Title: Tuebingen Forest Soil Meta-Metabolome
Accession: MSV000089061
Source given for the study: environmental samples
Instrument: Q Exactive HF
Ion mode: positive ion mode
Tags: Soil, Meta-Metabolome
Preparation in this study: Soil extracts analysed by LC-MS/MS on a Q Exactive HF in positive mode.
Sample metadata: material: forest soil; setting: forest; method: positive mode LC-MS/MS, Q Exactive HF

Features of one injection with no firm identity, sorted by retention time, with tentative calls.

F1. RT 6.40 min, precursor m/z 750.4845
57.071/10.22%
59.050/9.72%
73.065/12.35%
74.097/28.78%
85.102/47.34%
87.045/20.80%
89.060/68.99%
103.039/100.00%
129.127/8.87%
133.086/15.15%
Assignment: Ion formula probably C34H72NO16+. This spectrum alone may not be enough to confirm it.
Assigned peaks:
- 57.071 C4H9+
- 59.050 C3H7O+
- 73.065 C4H9O+
- 85.102 C6H13+
- 87.045 C4H7O2+
- 89.060 C4H9O2+
- 103.039 C4H7O3+
- 129.127 C8H17O+

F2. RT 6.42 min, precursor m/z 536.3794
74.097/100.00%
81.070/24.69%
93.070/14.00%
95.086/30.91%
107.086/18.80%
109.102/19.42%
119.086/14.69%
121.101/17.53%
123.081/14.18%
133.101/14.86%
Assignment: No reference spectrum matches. No formula scored well. Fragments with one fitting formula: 123.081 C8H11O+, 119.086 C9H11+, 109.102 C8H13+, 107.086 C8H11+, 95.086 C7H11+.

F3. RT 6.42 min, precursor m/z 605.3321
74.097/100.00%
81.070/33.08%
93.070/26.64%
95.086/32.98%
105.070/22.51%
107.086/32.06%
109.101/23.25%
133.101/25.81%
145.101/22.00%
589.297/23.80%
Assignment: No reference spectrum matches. No formula scored well. Fragments with one fitting formula: 109.101 C8H13+, 107.086 C8H11+, 105.070 C8H9+, 95.086 C7H11+, 93.070 C7H9+, 81.070 C6H9+.

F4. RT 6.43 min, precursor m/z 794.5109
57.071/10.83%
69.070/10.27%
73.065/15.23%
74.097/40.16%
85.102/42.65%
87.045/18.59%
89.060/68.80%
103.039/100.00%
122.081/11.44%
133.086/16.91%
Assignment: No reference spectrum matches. No formula scored well. Fragments with one fitting formula: 122.081 C4H12NO3+, 103.039 C4H7O3+, 89.060 C4H9O2+, 85.102 C6H13+, 73.065 C4H9O+, 69.070 C5H9+.

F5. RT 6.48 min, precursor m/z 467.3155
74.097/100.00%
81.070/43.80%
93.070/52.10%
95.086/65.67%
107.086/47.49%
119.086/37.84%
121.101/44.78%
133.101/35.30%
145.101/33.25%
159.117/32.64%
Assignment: Ion formula C30H43O4+; adduct and structure open. This ion alone may not settle the call.
Assigned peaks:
- 81.070 C6H9+
- 93.070 C7H9+
- 95.086 C7H11+
- 107.086 C8H11+
- 119.086 C9H11+

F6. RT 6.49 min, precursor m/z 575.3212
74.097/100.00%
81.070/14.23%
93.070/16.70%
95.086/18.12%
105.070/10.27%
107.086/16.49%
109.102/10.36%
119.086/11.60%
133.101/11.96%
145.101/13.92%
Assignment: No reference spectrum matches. No formula scored well. Fragments with one fitting formula: 119.086 C9H11+, 109.102 C8H13+, 107.086 C8H11+, 105.070 C8H9+, 95.086 C7H11+, 93.070 C7H9+.

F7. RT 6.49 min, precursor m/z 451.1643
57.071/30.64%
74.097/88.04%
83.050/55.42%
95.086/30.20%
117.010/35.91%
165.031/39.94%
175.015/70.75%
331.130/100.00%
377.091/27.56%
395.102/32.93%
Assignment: Ion formula probably C19H33O8P2+.
Assigned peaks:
- 57.071 C4H9+
- 83.050 C5H7O+
- 95.086 C7H11+
- 165.031 C5H10O4P+
- 175.015 C6H8O4P+
- 377.091 C15H23O7P2+ (C4H10O lost)
- 395.102 C15H25O8P2+ (C4H8 lost)

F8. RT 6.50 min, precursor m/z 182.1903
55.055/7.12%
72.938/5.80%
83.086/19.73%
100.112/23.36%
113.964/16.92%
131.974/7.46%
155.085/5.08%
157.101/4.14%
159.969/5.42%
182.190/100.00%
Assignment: Ion formula C12H24N+; adduct and structure open.

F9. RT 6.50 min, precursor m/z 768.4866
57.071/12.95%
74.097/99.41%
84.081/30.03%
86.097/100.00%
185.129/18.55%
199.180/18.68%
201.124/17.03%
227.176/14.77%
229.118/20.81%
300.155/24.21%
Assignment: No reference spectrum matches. No formula scored well. Fragments with one fitting formula: 86.097 C5H12N+, 84.081 C5H10N+.

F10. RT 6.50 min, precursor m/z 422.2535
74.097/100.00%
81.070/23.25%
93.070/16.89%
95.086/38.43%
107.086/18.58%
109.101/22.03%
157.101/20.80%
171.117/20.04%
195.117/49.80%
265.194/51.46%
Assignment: Ion formula probably C23H36NO6+.
Assigned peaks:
- 81.070 C6H9+
- 93.070 C7H9+
- 95.086 C7H11+
- 107.086 C8H11+
- 109.101 C8H13+
- 157.101 C12H13+
- 171.117 C13H15+
- 195.117 C15H15+
- 265.194 C20H25+

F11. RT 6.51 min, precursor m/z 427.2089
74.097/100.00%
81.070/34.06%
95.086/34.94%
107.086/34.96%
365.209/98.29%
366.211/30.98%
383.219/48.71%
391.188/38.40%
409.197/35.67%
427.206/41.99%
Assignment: Ion formula probably C23H32NaO6+. This ion alone may not settle the call.
Assigned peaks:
- 81.070 C6H9+
- 95.086 C7H11+
- 107.086 C8H11+
- 365.209 C22H30NaO3+ (CH2O3 lost)
- 383.219 C22H32NaO4+ (CO2 lost)
- 427.206 C23H32NaO6+ (precursor)

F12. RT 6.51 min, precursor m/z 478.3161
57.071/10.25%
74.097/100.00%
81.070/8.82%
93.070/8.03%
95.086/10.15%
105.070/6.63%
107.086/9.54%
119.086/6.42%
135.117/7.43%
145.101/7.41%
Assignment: Ion formula probably C27H44NO6+.
Assigned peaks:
- 57.071 C4H9+
- 81.070 C6H9+
- 93.070 C7H9+
- 95.086 C7H11+
- 105.070 C8H9+
- 107.086 C8H11+
- 119.086 C9H11+

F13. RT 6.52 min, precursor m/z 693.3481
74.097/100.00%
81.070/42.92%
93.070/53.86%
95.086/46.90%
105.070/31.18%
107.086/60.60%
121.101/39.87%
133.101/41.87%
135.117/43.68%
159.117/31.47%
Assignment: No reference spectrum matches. No formula scored well. Fragments with one fitting formula: 107.086 C8H11+, 105.070 C8H9+, 95.086 C7H11+, 93.070 C7H9+, 81.070 C6H9+.

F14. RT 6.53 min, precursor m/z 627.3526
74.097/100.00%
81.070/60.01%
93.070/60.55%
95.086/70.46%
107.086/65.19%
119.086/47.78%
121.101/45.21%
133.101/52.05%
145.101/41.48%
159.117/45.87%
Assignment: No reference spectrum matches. No formula scored well. Fragments with one fitting formula: 119.086 C9H11+, 107.086 C8H11+, 95.086 C7H11+, 93.070 C7H9+, 81.070 C6H9+.

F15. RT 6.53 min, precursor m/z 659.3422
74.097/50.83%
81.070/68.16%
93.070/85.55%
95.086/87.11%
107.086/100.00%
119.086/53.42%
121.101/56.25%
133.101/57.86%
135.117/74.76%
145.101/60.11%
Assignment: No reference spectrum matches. No formula scored well. Fragments with one fitting formula: 119.086 C9H11+, 107.086 C8H11+, 95.086 C7H11+, 93.070 C7H9+.

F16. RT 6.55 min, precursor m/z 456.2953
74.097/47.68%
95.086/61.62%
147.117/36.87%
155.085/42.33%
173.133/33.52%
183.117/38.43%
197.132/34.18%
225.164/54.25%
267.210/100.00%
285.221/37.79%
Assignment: Ion formula probably C24H42NO7+.
Assigned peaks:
- 95.086 C7H11+
- 155.085 C12H11+
- 173.133 C13H17+
- 183.117 C14H15+
- 197.132 C15H17+
- 225.164 C17H21+

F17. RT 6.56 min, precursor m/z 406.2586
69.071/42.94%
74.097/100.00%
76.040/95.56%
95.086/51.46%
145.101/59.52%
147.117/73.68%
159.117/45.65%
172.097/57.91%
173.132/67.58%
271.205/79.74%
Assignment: C23H36NO5+; most likely C23H35NO5 as [M+H]+. No structure assigned.
Assigned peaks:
- 69.071 C5H9+
- 74.097 C4H12N+
- 76.040 C2H6NO2+
- 95.086 C7H11+
- 172.097 C8H14NO3+
- 173.132 C13H17+
- 271.205 C19H27O+

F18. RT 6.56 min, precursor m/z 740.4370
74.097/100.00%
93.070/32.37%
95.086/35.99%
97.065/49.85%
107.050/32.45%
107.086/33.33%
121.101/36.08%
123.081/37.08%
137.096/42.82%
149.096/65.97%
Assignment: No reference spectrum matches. No formula scored well. Fragments with one fitting formula: 149.096 C10H13O+, 137.096 C9H13O+, 123.081 C8H11O+, 107.086 C8H11+, 107.050 C7H7O+, 97.065 C6H9O+, 95.086 C7H11+, 93.070 C7H9+.

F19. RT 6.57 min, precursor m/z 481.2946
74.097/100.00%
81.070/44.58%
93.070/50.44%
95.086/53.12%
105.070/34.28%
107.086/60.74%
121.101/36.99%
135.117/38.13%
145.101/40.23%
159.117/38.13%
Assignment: Ion formula probably C30H41O5+.
Assigned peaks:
- 81.070 C6H9+
- 93.070 C7H9+
- 95.086 C7H11+
- 105.070 C8H9+
- 107.086 C8H11+

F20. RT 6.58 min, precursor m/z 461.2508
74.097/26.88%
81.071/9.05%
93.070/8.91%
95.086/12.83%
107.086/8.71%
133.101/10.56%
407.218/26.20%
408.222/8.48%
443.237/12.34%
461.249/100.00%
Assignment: C24H38NaO7+; most likely C24H38O7 as [M+Na]+. No structure assigned.
Assigned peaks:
- 81.071 C6H9+
- 93.070 C7H9+
- 95.086 C7H11+
- 107.086 C8H11+
- 461.249 C24H38NaO7+ (precursor)

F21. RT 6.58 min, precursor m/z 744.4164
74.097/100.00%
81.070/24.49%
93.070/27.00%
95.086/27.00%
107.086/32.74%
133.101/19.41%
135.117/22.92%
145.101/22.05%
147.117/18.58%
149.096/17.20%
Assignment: Ion formula probably C37H62NO14+.
Assigned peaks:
- 81.070 C6H9+
- 93.070 C7H9+
- 95.086 C7H11+
- 107.086 C8H11+
- 149.096 C10H13O+

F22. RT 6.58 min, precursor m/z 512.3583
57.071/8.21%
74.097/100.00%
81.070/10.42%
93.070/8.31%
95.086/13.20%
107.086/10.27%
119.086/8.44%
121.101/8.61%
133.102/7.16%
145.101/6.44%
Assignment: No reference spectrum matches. No formula scored well. Fragments with one fitting formula: 119.086 C9H11+, 107.086 C8H11+, 95.086 C7H11+, 93.070 C7H9+.

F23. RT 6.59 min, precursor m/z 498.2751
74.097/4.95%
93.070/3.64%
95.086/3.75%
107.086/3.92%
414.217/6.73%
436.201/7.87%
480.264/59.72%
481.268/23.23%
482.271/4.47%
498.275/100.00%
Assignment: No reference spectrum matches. No formula scored well. Precursor loses H2O to 480.264. Fragments with one fitting formula: 107.086 C8H11+, 95.086 C7H11+, 93.070 C7H9+.

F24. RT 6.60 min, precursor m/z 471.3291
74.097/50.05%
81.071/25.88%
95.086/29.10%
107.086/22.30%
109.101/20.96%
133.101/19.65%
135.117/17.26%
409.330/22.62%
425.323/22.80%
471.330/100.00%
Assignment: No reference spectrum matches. No formula scored well. Fragments with one fitting formula: 109.101 C8H13+, 107.086 C8H11+, 95.086 C7H11+.

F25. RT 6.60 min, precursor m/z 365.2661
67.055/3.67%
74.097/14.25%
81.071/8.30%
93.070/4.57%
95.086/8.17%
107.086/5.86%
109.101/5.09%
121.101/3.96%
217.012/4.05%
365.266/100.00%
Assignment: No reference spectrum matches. No formula scored well. Fragments with one fitting formula: 109.101 C8H13+, 107.086 C8H11+, 95.086 C7H11+, 93.070 C7H9+.

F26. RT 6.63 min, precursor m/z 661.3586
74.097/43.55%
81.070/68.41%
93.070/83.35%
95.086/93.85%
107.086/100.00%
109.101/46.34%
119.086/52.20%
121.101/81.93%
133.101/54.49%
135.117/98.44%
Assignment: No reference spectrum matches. No formula scored well. Fragments with one fitting formula: 119.086 C9H11+, 109.101 C8H13+, 107.086 C8H11+, 95.086 C7H11+, 93.070 C7H9+.

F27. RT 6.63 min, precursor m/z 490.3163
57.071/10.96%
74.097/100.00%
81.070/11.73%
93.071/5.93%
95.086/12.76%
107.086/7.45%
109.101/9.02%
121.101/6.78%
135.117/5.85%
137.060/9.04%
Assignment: Ion formula probably C28H44NO6+.
Assigned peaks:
- 57.071 C4H9+
- 81.070 C6H9+
- 93.071 C7H9+
- 95.086 C7H11+
- 107.086 C8H11+
- 109.101 C8H13+
- 137.060 C8H9O2+

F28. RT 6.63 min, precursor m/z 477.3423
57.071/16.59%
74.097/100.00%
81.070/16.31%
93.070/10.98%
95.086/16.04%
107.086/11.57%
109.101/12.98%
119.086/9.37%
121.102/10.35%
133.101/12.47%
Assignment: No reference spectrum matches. No formula scored well. Fragments with one fitting formula: 119.086 C9H11+, 109.101 C8H13+, 107.086 C8H11+, 95.086 C7H11+, 93.070 C7H9+, 81.070 C6H9+.

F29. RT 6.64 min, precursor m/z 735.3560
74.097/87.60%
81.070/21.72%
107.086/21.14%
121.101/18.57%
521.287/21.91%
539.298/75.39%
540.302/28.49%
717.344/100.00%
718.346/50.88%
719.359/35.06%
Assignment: C36H56NaO14+; most likely C36H56O14 as [M+Na]+. No structure assigned.
Assigned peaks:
- 81.070 C6H9+
- 107.086 C8H11+
- 521.287 C30H42NaO6+
- 539.298 C30H44NaO7+

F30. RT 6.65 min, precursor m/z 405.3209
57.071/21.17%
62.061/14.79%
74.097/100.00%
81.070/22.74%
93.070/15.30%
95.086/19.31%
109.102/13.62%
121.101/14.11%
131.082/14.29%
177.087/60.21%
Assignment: Ion formula C22H45O6+; adduct and structure open. This scan alone may not settle the call. Much of the strong signal is not assigned to this ion.

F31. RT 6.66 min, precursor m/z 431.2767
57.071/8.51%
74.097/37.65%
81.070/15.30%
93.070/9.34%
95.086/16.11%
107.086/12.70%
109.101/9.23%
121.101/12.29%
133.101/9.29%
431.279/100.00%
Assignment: C24H40NaO5+; most likely C24H40O5 as [M+Na]+. No structure assigned.
Assigned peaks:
- 57.071 C4H9+
- 81.070 C6H9+
- 93.070 C7H9+
- 95.086 C7H11+
- 107.086 C8H11+
- 109.101 C8H13+
- 431.279 C24H40NaO5+ (precursor)

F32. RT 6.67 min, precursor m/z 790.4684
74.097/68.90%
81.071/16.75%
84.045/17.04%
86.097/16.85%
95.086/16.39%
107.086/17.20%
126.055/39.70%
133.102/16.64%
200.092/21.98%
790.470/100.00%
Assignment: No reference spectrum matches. No formula scored well. Fragments with one fitting formula: 126.055 C6H8NO2+, 107.086 C8H11+, 95.086 C7H11+.

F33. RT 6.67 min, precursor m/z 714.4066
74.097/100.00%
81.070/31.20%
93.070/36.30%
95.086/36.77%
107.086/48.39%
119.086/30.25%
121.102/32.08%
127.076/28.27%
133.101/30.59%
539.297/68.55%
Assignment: Ion formula probably C36H60NO13+.
Assigned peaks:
- 81.070 C6H9+
- 93.070 C7H9+
- 95.086 C7H11+
- 107.086 C8H11+
- 119.086 C9H11+
- 127.076 C7H11O2+

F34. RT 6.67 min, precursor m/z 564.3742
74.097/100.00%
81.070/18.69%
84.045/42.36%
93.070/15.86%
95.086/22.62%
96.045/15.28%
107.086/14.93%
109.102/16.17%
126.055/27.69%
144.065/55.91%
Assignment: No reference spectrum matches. No formula scored well. Fragments with one fitting formula: 144.065 C6H10NO3+, 126.055 C6H8NO2+, 109.102 C8H13+, 96.045 C5H6NO+, 95.086 C7H11+, 93.070 C7H9+, 84.045 C4H6NO+.
